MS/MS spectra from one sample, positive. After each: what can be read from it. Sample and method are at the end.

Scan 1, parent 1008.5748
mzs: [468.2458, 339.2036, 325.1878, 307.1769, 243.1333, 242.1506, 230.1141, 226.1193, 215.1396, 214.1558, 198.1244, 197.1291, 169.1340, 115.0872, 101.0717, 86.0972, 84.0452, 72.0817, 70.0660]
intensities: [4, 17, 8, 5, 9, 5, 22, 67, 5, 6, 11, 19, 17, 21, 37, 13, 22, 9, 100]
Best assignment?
Tentative composition C46H78N11O14+. Confidence 0.89. RT 5.4 min.
Annotated peaks: 242.1506 C11H20N3O3+; 230.1141 C9H16N3O4+; 226.1193 C10H16N3O3+; 215.1396 C10H19N2O3+; 214.1558 C10H20N3O2+; 198.1244 C9H16N3O2+; 197.1291 C10H17N2O2+; 169.1340 C9H17N2O+; 115.0872 C5H11N2O+; 101.0717 C4H9N2O+; 86.0972 C5H12N+; 84.0452 C4H6NO+; 72.0817 C4H10N+; 70.0660 C4H8N+

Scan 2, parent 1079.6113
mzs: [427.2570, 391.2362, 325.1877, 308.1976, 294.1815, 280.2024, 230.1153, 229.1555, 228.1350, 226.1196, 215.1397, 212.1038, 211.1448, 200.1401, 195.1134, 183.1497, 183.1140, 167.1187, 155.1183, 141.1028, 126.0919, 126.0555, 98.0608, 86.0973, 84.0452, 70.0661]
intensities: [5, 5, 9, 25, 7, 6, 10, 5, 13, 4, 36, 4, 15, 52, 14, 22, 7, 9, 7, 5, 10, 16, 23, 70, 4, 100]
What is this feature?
[M+H]+ of C49H82N12O15; a weak lead is CCC(C)C(NC(=O)C(N)CC(N)=O)C(=O)N1CCCC1C(=O)N1CCCC1C(=O)NC(CC(C)C)C(=O)NC(C(=O)NC(CCC(N)=O)C(=O)NC(C(=O)N1CCCC1C(=O)NC(C(=O)O)C(C)C)C(C)O)C(C)O or something close to it. Confidence 0.52. RT 5.4 min.
Annotated peaks: 308.1976 C16H26N3O3+; 280.2024 C15H26N3O2+; 229.1555 C11H21N2O3+; 228.1350 C10H18N3O3+; 226.1196 C10H16N3O3+; 215.1397 C10H19N2O3+; 212.1038 C9H14N3O3+; 211.1448 C11H19N2O2+; 200.1401 C9H18N3O2+; 195.1134 C10H15N2O2+; 183.1497 C10H19N2O+; 183.1140 C9H15N2O2+; 167.1187 C9H15N2O+; 155.1183 C8H15N2O+; 141.1028 C7H13N2O+; 126.0919 C7H12NO+; 126.0555 C6H8NO2+; 98.0608 C5H8NO+; 86.0973 C5H12N+; 84.0452 C4H6NO+; 70.0661 C4H8N+
Possible structures for C49H82N12O15 [M+H]+ (probability): CCC(C)C(NC(=O)C(N)CC(N)=O)C(=O)N1CCCC1C(=O)N1CCCC1C(=O)NC(CC(C)C)C(=O)NC(C(=O)NC(CCC(N)=O)C(=O)NC(C(=O)N1CCCC1C(=O)NC(C(=O)O)C(C)C)C(C)O)C(C)O 0.25; not listed 0.75

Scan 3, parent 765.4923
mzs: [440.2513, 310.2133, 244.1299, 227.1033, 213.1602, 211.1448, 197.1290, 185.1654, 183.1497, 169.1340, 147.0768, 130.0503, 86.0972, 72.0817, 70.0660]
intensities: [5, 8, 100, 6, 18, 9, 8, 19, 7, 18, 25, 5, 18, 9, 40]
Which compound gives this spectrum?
Ion C37H65N8O9+, likely [M+H]+ of C37H64N8O9; structure open. Confidence 0.76. RT 5.5 min.
Annotated peaks: 440.2513 C20H34N5O6+; 310.2133 C16H28N3O3+; 244.1299 C10H18N3O4+; 227.1033 C10H15N2O4+; 213.1602 C11H21N2O2+; 211.1448 C11H19N2O2+; 197.1290 C10H17N2O2+; 185.1654 C10H21N2O+; 183.1497 C10H19N2O+; 169.1340 C9H17N2O+; 147.0768 C5H11N2O3+; 130.0503 C5H8NO3+; 86.0972 C5H12N+; 72.0817 C4H10N+; 70.0660 C4H8N+

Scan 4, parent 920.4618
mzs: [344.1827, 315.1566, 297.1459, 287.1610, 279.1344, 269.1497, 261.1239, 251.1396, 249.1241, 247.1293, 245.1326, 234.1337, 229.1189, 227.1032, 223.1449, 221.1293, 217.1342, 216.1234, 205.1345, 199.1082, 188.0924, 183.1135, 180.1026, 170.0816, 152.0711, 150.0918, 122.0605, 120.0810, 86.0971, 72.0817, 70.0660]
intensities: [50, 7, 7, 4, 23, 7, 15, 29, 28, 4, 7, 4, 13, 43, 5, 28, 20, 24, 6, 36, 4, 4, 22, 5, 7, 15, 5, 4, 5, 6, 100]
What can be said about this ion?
Fragments with one fitting formula: 152.0711 C8H10NO2+, 150.0918 C9H12NO+. RT 5.5 min.

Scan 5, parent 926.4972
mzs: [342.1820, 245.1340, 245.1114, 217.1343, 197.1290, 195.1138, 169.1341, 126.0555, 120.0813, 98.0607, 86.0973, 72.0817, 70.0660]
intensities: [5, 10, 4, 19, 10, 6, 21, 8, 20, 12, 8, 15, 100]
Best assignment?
[M+H]+ of C45H67N9O12; a weak lead is CCC(C)C(NC(=O)C(Cc1ccccc1)NC(=O)C1CCCN1C(=O)C1CCCN1C(=O)C(N)C(C)C)C(=O)NC(CCC(N)=O)C(=O)N1CCCC1C(=O)NC(CCC(=O)O)C(=O)O or something close to it. Confidence 0.52. RT 5.5 min.
Annotated peaks: 342.1820 C19H24N3O3+; 245.1340 C19H17+; 217.1343 C13H17N2O+; 197.1290 C10H17N2O2+; 195.1138 C10H15N2O2+; 169.1341 C9H17N2O+; 126.0555 C6H8NO2+; 120.0813 C8H10N+; 98.0607 C5H8NO+; 86.0973 C5H12N+; 72.0817 C4H10N+; 70.0660 C4H8N+
Possible structures for C45H67N9O12 [M+H]+ (probability): CCC(C)C(NC(=O)C(Cc1ccccc1)NC(=O)C1CCCN1C(=O)C1CCCN1C(=O)C(N)C(C)C)C(=O)NC(CCC(N)=O)C(=O)N1CCCC1C(=O)NC(CCC(=O)O)C(=O)O 0.15; CC(C)CC(NC(=O)C(Cc1ccccc1)NC(=O)C1CCCN1C(=O)C1CCCN1C(=O)C(N)C(C)C)C(=O)NC(CCC(N)=O)C(=O)N1CCCC1C(=O)NC(CCC(=O)O)C(=O)O (in silico) 0.04; not listed 0.81

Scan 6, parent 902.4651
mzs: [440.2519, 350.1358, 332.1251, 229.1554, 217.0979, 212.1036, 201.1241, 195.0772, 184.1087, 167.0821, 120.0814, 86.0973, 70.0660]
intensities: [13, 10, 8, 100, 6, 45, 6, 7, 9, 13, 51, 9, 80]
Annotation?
[M+H]+ of C42H63N9O13; a weak lead is CCC(C)C(NC(=O)C1CCCN1C(=O)C(CC(N)=O)NC(=O)C1CCCN1C(=O)C(NC(=O)C(CC(=O)O)NC(=O)C(CO)NC(=O)C(N)Cc1ccccc1)C(C)CC)C(=O)O or something close to it. Class: Peptidomimetics. Confidence 0.51. RT 5.5 min.
Annotated peaks: 350.1358 C16H20N3O6+; 332.1251 C16H18N3O5+; 229.1554 C11H21N2O3+; 217.0979 C12H13N2O2+; 212.1036 C9H14N3O3+; 201.1241 C9H17N2O3+; 195.0772 C9H11N2O3+; 184.1087 C8H14N3O2+; 167.0821 C8H11N2O2+; 120.0814 C8H10N+; 86.0973 C5H12N+; 70.0660 C4H8N+
Possible structures for C42H63N9O13 [M+H]+ (probability): CCC(C)C(NC(=O)C1CCCN1C(=O)C(CC(N)=O)NC(=O)C1CCCN1C(=O)C(NC(=O)C(CC(=O)O)NC(=O)C(CO)NC(=O)C(N)Cc1ccccc1)C(C)CC)C(=O)O 0.28; CCC(C)C(NC(=O)C(CC(=O)O)NC(=O)C(CO)NC(=O)C(N)Cc1ccccc1)C(=O)N1CCCC1C(=O)NC(CC(N)=O)C(=O)N1CCCC1C(=O)NC(CC(C)C)C(=O)O (in silico) 0.03; not listed 0.69

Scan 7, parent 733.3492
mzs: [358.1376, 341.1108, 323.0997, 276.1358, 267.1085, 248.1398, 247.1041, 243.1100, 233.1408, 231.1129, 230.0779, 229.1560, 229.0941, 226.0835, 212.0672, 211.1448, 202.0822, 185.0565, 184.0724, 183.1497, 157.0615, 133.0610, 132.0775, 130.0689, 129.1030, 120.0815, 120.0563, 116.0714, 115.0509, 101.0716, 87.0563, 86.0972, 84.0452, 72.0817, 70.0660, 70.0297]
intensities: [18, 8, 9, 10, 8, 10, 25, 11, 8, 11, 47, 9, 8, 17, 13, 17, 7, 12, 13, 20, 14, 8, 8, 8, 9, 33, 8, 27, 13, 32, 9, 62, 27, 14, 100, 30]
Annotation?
Fragments with one fitting formula: 157.0615 C6H9N2O3+, 129.1030 C6H13N2O+, 120.0815 C8H10N+, 120.0563 C6H6N3+, 116.0714 C5H10NO2+, 115.0509 C4H7N2O2+, 101.0716 C4H9N2O+, 86.0972 C5H12N+, 84.0452 C4H6NO+. RT 5.5 min.

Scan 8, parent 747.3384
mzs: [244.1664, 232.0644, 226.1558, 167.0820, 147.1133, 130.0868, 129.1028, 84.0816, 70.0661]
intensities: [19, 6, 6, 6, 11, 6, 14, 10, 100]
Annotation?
Tentative composition C35H51N6O10S+. Confidence 0.59. RT 5.6 min.
Annotated peaks: 244.1664 C11H22N3O3+; 232.0644 C9H14NO4S+; 226.1558 C11H20N3O2+; 167.0820 C8H11N2O2+; 147.1133 C6H15N2O2+; 130.0868 C6H12NO2+; 129.1028 C6H13N2O+; 84.0816 C5H10N+; 70.0661 C4H8N+

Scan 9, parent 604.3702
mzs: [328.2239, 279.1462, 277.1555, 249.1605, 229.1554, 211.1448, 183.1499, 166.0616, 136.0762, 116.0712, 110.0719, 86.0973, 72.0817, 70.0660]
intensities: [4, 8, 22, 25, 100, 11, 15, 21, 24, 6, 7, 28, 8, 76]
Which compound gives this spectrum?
Tentative composition C31H50N5O7+. A better scan would help confirm this. Confidence 0.68. RT 5.6 min.
Annotated peaks: 328.2239 C16H30N3O4+; 279.1462 C13H19N4O3+; 277.1555 C15H21N2O3+; 249.1605 C14H21N2O2+; 229.1554 C11H21N2O3+; 211.1448 C11H19N2O2+; 183.1499 C10H19N2O+; 166.0616 C7H8N3O2+; 136.0762 C8H10NO+; 116.0712 C5H10NO2+; 110.0719 C5H8N3+; 86.0973 C5H12N+; 72.0817 C4H10N+; 70.0660 C4H8N+

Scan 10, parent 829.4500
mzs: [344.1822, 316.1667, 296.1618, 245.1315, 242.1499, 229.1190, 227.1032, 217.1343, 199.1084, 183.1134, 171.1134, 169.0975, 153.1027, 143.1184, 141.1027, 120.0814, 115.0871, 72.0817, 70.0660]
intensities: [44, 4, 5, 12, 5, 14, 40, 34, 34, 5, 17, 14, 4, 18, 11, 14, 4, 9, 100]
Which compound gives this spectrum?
Tentative composition C40H61N8O11+. Confidence 0.53. RT 5.6 min.
Annotated peaks: 344.1822 C15H26N3O6+; 316.1667 C17H22N3O3+; 296.1618 C14H22N3O4+; 229.1190 C10H17N2O4+; 227.1032 C10H15N2O4+; 217.1343 C13H17N2O+; 199.1084 C9H15N2O3+; 183.1134 C9H15N2O2+; 171.1134 C8H15N2O2+; 169.0975 C8H13N2O2+; 153.1027 C8H13N2O+; 143.1184 C7H15N2O+; 141.1027 C7H13N2O+; 120.0814 C8H10N+; 115.0871 C5H11N2O+; 72.0817 C4H10N+; 70.0660 C4H8N+

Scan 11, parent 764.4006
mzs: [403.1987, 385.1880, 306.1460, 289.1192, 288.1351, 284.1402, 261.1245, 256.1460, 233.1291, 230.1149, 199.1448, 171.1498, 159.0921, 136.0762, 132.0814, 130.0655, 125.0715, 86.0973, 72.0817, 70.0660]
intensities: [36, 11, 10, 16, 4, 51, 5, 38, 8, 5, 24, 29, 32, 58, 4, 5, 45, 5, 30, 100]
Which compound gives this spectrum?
[M+H]+ of C39H53N7O9; probably CC(C)C(N)C(=O)NC(C(=O)NC(Cc1ccc(O)cc1)C(=O)N1CCCC1C(=O)NC(Cc1c[nH]c2ccccc12)C(=O)NC(C(=O)O)C(C)O)C(C)C or a near isomer. Class: Polypeptides. Confidence 0.78. RT 5.6 min.
Annotated peaks: 306.1460 C15H20N3O4+; 289.1192 C15H17N2O4+; 288.1351 C15H18N3O3+; 284.1402 C16H18N3O2+; 261.1245 C14H17N2O3+; 256.1460 C15H18N3O+; 233.1291 C13H17N2O2+; 230.1149 C9H16N3O4+; 199.1448 C10H19N2O2+; 171.1498 C9H19N2O+; 159.0921 C10H11N2+; 136.0762 C8H10NO+; 132.0814 C9H10N+; 130.0655 C9H8N+; 125.0715 C6H9N2O+; 86.0973 C5H12N+; 72.0817 C4H10N+; 70.0660 C4H8N+
Possible structures for C39H53N7O9 [M+H]+ (probability): CC(C)C(N)C(=O)NC(C(=O)NC(Cc1ccc(O)cc1)C(=O)N1CCCC1C(=O)NC(Cc1c[nH]c2ccccc12)C(=O)NC(C(=O)O)C(C)O)C(C)C 0.78; not listed 0.22

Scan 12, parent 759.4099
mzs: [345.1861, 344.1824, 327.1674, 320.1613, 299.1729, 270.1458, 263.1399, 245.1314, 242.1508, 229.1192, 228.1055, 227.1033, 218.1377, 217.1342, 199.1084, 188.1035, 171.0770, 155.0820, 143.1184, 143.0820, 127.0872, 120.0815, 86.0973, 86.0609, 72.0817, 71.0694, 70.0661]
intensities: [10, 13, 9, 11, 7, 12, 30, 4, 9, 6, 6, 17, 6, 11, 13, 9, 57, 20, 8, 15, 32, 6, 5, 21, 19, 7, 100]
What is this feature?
Fragments with one fitting formula: 171.0770 C7H11N2O3+, 155.0820 C7H11N2O2+, 143.1184 C7H15N2O+, 143.0820 C6H11N2O2+, 127.0872 C6H11N2O+, 120.0815 C8H10N+, 86.0609 C4H8NO+. RT 5.6 min.

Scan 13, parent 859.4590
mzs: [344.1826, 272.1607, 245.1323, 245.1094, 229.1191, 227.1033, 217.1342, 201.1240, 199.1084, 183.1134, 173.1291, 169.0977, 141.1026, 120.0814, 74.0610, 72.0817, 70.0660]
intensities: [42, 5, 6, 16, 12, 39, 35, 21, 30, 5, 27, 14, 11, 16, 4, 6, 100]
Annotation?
Tentative composition C41H63N8O12+. Confidence 0.84. RT 5.6 min.
Annotated peaks: 344.1826 C15H26N3O6+; 229.1191 C10H17N2O4+; 227.1033 C10H15N2O4+; 217.1342 C13H17N2O+; 201.1240 C9H17N2O3+; 199.1084 C9H15N2O3+; 183.1134 C9H15N2O2+; 173.1291 C8H17N2O2+; 169.0977 C8H13N2O2+; 141.1026 C7H13N2O+; 120.0814 C8H10N+; 74.0610 C3H8NO+; 72.0817 C4H10N+; 70.0660 C4H8N+

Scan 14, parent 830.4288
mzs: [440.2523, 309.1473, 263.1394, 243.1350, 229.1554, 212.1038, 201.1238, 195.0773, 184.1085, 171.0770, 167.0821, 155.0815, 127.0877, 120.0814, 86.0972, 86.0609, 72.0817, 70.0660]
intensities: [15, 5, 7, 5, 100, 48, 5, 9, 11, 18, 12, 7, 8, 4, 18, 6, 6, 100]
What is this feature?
Fragments with one fitting formula: 171.0770 C7H11N2O3+, 167.0821 C8H11N2O2+, 86.0972 C5H12N+, 86.0609 C4H8NO+. RT 5.6 min.

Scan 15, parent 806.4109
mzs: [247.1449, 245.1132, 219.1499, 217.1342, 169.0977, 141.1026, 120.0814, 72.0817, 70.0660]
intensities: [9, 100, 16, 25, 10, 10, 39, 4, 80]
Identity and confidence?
[M+H]+ of C41H55N7O10; probably CC(NC(=O)C(NC(=O)C(N)Cc1ccccc1)C(C)C)C(=O)N1CCCC1C(=O)NC(Cc1ccccc1)C(=O)N1CCCC1C(=O)NC(CCC(=O)O)C(=O)O or a near isomer. Confidence 0.74. RT 5.6 min.
Annotated peaks: 247.1449 C14H19N2O2+; 245.1132 C8H15N5O4+•; 219.1499 C13H19N2O+; 217.1342 C13H17N2O+; 169.0977 C8H13N2O2+; 141.1026 C7H13N2O+; 120.0814 C8H10N+; 72.0817 C4H10N+; 70.0660 C4H8N+
Possible structures for C41H55N7O10 [M+H]+ (probability): CC(NC(=O)C(NC(=O)C(N)Cc1ccccc1)C(C)C)C(=O)N1CCCC1C(=O)NC(Cc1ccccc1)C(=O)N1CCCC1C(=O)NC(CCC(=O)O)C(=O)O 0.74; not listed 0.26

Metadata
MS platform: Q Exactive
Method: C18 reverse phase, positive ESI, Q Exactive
Treatment: chemical mixture added
Extract: methanol-water 1:1
Run type: medium control
Time: 18 h
Project: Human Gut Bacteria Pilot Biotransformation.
